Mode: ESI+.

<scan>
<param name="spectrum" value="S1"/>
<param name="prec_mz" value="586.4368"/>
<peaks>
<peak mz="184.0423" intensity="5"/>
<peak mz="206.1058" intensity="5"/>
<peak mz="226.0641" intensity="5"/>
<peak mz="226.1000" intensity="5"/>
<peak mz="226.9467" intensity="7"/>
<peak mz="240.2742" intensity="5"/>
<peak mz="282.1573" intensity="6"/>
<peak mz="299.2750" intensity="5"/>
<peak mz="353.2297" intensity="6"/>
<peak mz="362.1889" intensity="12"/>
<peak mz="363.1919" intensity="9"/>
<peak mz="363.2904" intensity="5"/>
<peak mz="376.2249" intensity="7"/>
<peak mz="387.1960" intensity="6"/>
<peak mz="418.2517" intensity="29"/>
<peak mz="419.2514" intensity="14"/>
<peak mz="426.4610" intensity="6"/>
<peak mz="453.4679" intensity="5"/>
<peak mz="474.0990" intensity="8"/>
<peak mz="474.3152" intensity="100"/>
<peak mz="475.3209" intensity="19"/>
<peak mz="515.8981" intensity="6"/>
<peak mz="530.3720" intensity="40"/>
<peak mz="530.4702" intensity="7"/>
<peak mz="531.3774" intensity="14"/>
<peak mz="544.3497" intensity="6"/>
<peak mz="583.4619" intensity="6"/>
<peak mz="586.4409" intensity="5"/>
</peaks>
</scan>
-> Ion formula probably C38H56N3O2+. Estimated probability 0.54. Eluted at 11.7 min.
Fragment ions: 586.4409 C38H56N3O2+ precursor | 530.3720 C34H48N3O2+ | 474.3152 C30H40N3O2+ | 418.2517 C26H32N3O2+ | 376.2249 C25H30NO2+ | 362.1889 C22H24N3O2+ | 299.2750 C22H35+

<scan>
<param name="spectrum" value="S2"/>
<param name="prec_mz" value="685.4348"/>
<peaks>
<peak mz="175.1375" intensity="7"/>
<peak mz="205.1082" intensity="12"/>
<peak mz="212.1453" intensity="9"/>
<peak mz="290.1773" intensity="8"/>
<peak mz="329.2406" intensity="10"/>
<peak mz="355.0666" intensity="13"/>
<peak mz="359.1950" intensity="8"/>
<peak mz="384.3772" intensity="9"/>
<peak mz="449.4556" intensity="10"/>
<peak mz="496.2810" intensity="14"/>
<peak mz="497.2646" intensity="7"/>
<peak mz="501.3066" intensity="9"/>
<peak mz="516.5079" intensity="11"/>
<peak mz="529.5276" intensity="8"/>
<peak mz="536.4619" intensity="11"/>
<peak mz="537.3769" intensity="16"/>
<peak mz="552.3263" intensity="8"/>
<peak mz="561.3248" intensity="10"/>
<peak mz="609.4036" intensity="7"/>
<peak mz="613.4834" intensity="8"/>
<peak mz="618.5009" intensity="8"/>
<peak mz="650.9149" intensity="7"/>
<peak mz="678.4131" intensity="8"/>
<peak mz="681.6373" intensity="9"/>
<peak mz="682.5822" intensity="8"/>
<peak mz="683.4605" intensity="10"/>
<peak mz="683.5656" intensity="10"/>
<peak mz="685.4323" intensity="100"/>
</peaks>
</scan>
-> Ion formula probably C42H63NaO4P+. Another ion of the same compound would help confirm this. Eluted at 12.8 min.

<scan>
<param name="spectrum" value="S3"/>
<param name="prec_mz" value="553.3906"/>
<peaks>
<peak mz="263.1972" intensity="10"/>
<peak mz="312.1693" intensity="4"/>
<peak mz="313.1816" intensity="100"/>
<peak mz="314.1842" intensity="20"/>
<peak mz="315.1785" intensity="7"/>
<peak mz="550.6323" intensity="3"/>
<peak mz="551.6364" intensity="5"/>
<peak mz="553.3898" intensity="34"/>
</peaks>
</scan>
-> Ion formula probably C30H58NaO5S+. Estimated probability 0.71. Eluted at 10.9 min.
Chance of each structure for C30H58O5S [M+Na]+: Didodecyl 3,3'-sulphinylbispropionate, CCCCCCCCCCCCOC(=O)CC[S+]([O-])CCC(=O)OCCCCCCCCCCCC: 0.37 | something else: 0.63
Fragment ions: 553.3898 C30H58NaO5S+ precursor | 263.1972 C15H28NaO2+

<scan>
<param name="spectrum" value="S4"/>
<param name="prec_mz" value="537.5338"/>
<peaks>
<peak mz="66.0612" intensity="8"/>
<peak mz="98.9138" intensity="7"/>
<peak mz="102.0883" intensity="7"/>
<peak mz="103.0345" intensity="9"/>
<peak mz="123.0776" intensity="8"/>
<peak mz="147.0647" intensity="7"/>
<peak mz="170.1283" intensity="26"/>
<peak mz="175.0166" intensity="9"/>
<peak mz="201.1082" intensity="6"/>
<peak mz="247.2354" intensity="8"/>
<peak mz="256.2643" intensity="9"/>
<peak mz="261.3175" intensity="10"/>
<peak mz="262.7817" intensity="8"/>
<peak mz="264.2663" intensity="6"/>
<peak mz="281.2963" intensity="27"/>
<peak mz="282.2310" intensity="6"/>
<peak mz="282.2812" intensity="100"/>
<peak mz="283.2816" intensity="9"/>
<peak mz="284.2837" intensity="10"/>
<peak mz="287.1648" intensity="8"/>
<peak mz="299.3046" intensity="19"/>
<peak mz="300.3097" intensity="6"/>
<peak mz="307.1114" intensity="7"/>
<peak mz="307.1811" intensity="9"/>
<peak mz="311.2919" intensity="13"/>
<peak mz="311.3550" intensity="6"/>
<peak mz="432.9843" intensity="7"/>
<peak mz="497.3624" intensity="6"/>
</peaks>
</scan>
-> Ion formula probably C34H69N2O2+. This scan alone may not settle the call. Estimated probability 0.80. Eluted at 11.3 min.
Chance of each structure for C34H68N2O2 [M+H]+: N-[2-(hexadecanoylamino)ethyl]hexadecanamide, CCCCCCCCCCCCCCCC(=O)NCCNC(=O)CCCCCCCCCCCCCCC: 0.15 | 2-hexyl-N-[2-(2-hexyldecanoylamino)ethyl]decanamide, CCCCCCCCC(CCCCCC)C(=O)NCCNC(=O)C(CCCCCC)CCCCCCCC: 0.03 | something else: 0.82
Fragment ions: 311.2919 C20H39O2+ | 299.3046 C18H39N2O+ | 282.2812 C18H36NO+ | 281.2963 C18H37N2+ | 256.2643 C16H34NO+

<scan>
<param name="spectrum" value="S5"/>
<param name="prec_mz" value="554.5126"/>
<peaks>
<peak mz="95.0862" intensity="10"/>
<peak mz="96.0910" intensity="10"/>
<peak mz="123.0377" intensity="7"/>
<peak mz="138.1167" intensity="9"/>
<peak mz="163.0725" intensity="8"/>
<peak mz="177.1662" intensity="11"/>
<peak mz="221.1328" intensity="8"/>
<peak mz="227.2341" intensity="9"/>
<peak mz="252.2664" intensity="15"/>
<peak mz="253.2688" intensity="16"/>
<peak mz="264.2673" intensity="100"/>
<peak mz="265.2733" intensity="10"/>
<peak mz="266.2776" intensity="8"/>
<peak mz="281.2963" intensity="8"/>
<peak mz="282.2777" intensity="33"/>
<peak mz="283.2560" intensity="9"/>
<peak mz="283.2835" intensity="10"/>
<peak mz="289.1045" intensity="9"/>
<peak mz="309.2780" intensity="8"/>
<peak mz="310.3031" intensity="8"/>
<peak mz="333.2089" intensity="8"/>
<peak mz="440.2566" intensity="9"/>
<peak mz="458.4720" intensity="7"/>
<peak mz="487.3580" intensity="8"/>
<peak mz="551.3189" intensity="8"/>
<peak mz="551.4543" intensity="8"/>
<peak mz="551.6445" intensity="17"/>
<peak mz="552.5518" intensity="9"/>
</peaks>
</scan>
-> Likely the lipid Cer 34:1;O3 (C34H67NO4, [M+H]+). Estimated probability 0.74. Eluted at 11.8 min.
Fragment ions: 458.4720 C32H60N+ | 309.2780 C20H37O2+ | 282.2777 C18H36NO+ | 264.2673 C18H34N+ | 95.0862 C7H11+

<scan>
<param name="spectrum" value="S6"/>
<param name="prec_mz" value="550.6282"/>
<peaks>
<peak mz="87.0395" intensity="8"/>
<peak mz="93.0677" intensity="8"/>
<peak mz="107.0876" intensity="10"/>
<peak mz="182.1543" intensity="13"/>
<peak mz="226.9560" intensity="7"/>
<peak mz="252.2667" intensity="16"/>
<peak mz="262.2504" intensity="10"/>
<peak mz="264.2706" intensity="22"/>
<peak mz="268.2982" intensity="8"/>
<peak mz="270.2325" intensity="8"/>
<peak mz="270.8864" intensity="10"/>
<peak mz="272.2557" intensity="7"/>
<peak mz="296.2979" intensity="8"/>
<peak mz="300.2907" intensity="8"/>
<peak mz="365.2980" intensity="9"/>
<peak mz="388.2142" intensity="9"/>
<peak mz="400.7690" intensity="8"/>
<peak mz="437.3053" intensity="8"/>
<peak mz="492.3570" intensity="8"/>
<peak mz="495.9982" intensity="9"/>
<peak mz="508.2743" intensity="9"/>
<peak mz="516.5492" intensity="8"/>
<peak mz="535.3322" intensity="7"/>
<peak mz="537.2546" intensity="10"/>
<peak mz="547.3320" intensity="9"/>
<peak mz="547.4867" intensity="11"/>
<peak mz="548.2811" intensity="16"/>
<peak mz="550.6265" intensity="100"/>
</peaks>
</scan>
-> Ion formula probably C38H80N+. Eluted at 11.9 min.

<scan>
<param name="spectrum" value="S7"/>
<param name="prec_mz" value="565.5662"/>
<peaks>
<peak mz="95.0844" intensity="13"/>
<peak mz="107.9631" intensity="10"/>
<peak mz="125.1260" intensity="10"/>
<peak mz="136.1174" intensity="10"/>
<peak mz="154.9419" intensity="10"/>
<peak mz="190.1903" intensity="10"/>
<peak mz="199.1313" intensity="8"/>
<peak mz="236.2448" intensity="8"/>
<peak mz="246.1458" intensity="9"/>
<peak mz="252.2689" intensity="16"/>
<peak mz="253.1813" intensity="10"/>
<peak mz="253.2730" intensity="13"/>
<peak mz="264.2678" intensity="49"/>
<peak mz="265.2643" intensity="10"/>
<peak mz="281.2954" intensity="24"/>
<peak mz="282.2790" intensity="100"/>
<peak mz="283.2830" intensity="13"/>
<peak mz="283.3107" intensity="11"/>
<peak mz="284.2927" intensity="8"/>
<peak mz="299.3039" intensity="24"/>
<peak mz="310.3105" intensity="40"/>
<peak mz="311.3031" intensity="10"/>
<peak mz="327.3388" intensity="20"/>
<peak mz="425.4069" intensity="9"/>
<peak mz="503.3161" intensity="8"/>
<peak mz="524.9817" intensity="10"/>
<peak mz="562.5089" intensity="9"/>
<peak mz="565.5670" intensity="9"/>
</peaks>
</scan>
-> Ion formula probably C36H73N2O2+. Estimated probability 0.61. Eluted at 11.3 min.
Chance of each structure for C36H72N2O2 [M+H]+: N-[2-(hexadecanoylamino)ethyl]octadecanamide, CCCCCCCCCCCCCCCCCC(=O)NCCNC(=O)CCCCCCCCCCCCCCC: 0.20 | N-[4-(hexadecanoylamino)butyl]hexadecanamide, CCCCCCCCCCCCCCCC(=O)NCCCCNC(=O)CCCCCCCCCCCCCCC: 0.05 | something else: 0.75
Fragment ions: 565.5670 C36H73N2O2+ precursor | 425.4069 C26H53N2O2+ | 327.3388 C20H43N2O+ | 311.3031 C19H39N2O+ | 310.3105 C20H40NO+ | 299.3039 C18H39N2O+ | 284.2927 C18H38NO+ | 283.3107 C18H39N2+ | 282.2790 C18H36NO+ | 281.2954 C18H37N2+ | 265.2643 C17H33N2+ | 264.2678 C18H34N+ | 252.2689 C17H34N+ | 95.0844 C7H11+

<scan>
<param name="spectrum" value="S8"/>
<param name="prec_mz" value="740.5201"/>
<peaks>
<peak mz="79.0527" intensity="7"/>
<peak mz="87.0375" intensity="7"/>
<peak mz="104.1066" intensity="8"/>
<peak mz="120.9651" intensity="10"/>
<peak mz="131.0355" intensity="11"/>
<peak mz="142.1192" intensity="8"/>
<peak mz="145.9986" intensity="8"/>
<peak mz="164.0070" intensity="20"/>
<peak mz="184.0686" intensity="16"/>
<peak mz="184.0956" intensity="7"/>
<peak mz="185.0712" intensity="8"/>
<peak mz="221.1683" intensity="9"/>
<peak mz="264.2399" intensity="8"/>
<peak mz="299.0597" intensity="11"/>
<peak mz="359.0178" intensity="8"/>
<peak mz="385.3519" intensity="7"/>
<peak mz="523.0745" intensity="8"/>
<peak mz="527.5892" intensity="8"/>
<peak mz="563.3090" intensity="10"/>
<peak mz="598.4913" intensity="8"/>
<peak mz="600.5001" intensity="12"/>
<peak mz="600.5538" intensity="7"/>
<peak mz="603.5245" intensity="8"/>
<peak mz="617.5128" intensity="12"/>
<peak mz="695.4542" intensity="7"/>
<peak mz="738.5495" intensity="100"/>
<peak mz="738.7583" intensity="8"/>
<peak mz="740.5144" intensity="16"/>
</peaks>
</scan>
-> Ion formula probably C39H76NNaO8P+. Eluted at 10.6 min.

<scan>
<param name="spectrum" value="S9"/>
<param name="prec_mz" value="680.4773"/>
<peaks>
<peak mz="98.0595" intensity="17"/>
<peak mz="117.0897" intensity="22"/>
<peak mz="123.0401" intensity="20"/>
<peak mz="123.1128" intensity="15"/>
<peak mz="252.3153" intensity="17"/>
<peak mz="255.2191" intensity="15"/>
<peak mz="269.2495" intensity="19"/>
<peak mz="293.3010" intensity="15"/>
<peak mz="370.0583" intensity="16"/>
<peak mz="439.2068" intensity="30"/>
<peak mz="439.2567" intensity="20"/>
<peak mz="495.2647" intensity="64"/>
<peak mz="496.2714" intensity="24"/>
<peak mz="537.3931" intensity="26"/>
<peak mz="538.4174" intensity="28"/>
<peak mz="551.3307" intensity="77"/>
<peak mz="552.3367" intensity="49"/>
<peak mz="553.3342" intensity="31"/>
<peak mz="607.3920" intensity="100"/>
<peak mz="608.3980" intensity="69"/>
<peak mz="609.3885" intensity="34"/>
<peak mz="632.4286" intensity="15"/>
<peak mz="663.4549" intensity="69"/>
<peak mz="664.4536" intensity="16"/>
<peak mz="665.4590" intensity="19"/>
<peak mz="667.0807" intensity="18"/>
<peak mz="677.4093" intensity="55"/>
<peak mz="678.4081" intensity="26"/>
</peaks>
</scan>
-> Ion formula probably C42H67NO4P+. This scan alone may not settle the call. Estimated probability 0.84. Eluted at 12.8 min.
Fragment ions: 664.4536 C41H63NO4P+ | 663.4549 C42H64O4P+ | 607.3920 C38H56O4P+ | 551.3307 C34H48O4P+ | 495.2647 C30H40O4P+ | 439.2068 C26H32O4P+

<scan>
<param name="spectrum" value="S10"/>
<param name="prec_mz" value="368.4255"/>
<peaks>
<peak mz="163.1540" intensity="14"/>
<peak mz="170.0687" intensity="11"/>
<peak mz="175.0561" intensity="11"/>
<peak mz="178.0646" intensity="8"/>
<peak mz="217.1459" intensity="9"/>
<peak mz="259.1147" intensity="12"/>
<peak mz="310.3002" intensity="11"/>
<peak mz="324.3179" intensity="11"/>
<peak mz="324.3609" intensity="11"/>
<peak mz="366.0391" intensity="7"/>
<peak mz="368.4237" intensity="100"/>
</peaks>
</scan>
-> Ion formula probably C25H54N+. Eluted at 12.5 min.

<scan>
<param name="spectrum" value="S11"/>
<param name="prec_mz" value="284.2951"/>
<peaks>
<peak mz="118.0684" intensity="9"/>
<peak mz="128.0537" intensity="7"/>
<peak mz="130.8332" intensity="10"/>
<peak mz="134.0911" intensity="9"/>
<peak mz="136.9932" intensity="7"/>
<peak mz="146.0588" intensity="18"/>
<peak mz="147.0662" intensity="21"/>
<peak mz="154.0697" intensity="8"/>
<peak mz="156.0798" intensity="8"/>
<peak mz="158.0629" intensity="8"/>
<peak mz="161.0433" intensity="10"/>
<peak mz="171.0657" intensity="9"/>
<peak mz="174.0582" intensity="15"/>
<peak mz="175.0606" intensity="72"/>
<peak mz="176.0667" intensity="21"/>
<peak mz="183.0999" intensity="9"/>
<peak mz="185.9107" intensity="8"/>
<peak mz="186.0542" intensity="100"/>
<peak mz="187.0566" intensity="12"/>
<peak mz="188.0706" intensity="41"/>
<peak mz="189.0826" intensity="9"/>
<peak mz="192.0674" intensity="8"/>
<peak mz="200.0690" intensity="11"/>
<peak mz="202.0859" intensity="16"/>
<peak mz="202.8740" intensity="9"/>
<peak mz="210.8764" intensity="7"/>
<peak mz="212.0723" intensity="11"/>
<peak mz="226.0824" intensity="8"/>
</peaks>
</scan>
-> Ion formula probably C18H38NO+. Some main peaks are unassigned, so the spectrum may be mixed. Eluted at 10.7 min.

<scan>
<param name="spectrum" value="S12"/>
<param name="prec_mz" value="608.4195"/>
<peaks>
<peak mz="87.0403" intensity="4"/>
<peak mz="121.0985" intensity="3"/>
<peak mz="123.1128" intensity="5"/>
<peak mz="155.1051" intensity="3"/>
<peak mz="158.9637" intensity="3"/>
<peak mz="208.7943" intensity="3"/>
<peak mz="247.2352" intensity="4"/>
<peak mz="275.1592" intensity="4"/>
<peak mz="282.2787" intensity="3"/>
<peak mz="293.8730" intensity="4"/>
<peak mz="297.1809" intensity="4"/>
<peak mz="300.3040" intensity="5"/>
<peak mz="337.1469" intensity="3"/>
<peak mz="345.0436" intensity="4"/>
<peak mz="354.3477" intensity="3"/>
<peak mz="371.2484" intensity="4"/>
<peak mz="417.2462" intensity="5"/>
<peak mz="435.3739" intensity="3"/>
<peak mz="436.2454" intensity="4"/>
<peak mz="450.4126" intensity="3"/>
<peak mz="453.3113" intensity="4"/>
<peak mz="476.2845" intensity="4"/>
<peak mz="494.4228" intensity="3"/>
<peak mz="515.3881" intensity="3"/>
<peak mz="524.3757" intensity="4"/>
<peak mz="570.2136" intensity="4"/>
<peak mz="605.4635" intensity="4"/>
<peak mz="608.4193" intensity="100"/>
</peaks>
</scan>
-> Ion formula probably C38H55N3NaO2+. Another ion of the same compound would help confirm this. Eluted at 11.7 min.

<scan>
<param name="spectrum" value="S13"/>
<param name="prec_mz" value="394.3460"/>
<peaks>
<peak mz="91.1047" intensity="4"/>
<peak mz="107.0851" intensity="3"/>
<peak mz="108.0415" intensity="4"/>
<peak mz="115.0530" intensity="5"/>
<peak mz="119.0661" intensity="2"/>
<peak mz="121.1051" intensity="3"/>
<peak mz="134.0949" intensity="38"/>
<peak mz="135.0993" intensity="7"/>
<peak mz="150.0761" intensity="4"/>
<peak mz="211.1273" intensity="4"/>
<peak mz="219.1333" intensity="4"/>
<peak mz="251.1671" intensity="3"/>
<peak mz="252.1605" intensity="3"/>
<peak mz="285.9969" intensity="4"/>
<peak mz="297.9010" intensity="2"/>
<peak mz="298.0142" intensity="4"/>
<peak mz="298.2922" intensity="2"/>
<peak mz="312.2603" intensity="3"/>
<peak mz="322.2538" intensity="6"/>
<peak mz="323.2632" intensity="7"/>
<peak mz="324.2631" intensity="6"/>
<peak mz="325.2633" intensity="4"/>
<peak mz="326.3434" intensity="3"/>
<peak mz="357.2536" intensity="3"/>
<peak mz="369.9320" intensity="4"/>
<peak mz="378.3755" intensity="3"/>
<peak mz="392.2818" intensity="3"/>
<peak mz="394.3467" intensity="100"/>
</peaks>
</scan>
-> Ion formula probably C28H44N+. Eluted at 10.5 min.

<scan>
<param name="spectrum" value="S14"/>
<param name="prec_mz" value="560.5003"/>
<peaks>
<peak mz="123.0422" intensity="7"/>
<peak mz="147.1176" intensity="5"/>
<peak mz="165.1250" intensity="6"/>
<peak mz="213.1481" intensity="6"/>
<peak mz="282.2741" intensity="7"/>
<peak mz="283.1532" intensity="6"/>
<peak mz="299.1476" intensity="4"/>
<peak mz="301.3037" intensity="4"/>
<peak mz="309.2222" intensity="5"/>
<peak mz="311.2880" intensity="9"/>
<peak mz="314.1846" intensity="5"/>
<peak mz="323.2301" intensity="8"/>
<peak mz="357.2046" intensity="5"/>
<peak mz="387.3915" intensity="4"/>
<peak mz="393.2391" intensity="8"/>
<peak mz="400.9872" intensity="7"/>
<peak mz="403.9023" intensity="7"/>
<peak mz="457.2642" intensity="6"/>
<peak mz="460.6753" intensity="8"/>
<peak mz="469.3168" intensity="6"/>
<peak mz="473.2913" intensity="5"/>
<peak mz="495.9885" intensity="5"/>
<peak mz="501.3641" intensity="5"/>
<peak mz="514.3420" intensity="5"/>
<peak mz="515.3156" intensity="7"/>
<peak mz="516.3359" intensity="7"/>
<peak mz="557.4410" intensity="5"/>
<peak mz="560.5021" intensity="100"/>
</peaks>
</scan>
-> The ion is C34H67NNaO3+. Another ion of the same compound would help confirm this. Eluted at 12.5 min.

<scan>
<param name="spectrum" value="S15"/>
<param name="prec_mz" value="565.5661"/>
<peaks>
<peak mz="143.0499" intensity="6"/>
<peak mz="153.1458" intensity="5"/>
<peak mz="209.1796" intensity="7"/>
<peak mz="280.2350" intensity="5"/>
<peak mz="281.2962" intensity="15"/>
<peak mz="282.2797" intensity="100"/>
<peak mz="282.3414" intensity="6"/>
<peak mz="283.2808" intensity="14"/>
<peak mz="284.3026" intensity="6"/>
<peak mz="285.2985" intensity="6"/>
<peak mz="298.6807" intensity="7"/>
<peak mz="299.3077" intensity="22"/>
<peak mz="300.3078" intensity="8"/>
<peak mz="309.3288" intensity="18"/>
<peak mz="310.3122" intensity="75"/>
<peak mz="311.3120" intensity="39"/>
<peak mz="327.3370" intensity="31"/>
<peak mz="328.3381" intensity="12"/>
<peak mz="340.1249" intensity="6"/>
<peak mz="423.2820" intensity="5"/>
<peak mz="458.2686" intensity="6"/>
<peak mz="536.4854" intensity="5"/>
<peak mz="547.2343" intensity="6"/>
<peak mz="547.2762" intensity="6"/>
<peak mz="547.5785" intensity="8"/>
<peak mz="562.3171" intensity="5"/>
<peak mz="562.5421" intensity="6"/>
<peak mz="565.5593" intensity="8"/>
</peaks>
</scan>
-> [M+H]+ of C36H72N2O2; probably N-[2-(hexadecanoylamino)ethyl]octadecanamide, CCCCCCCCCCCCCCCCCC(=O)NCCNC(=O)CCCCCCCCCCCCCCC or a near isomer. Likely class: Fatty Acyls. Estimated probability 0.74. Eluted at 10.8 min.
Chance of each structure for C36H72N2O2 [M+H]+: N-[2-(hexadecanoylamino)ethyl]octadecanamide, CCCCCCCCCCCCCCCCCC(=O)NCCNC(=O)CCCCCCCCCCCCCCC: 0.74 | something else: 0.26
Fragment ions: 327.3370 C20H43N2O+ | 310.3122 C20H40NO+ | 309.3288 C20H41N2+ | 299.3077 C18H39N2O+ | 282.2797 C18H36NO+ | 281.2962 C18H37N2+

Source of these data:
Source given for the study: Homo sapiens
Instrument: maXis
Preparation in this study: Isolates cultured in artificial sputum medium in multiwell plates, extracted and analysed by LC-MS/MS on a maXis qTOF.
Medium: artificial sputum medium
Material: culture
Title: CF Strains ASM Media
